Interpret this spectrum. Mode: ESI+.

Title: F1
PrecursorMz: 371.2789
	369.2974|100
	95.0846|55 "C7H11+"
	109.1011|50 "C8H13+"
	81.0694|44 "C6H9+"
	123.1166|32 "C9H15+"
	135.1173|25 "C10H15+"
	137.1319|23 "C10H17+"
	293.2460|19 "C19H33O2+"
	311.2610|18
	233.2257|14 "C17H29+"
	79.0542|14 "C6H7+"
	97.1015|13 "C7H13+"
	83.0857|12 "C6H11+"
	251.2394|12
	353.2688|12 "C21H37O4+"
	121.1004|12 "C9H13+"
	151.1503|8
	294.2490|8
	125.1368|7
	103.0377|6
	234.2356|6
	165.1627|6
	252.2433|5
	110.1039|5
	84.0945|5
	96.0905|4
	122.1022|4
	149.1374|4
	163.1479|4 "C12H19+"
	173.1350|4
	191.1846|4
	107.0850|3
	269.2462|3
	192.1772|3
	193.1921|3
	349.7115|3
Result: Best ion formula, uncertain: C21H39O5+. Estimated probability 0.59. RT = 7.0 min

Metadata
Organism: Homo sapiens
Mass spectrometer: maXis
Study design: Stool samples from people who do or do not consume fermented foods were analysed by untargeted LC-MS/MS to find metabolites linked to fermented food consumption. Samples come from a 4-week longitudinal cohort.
Material: feces
Project: Danone fermentation study
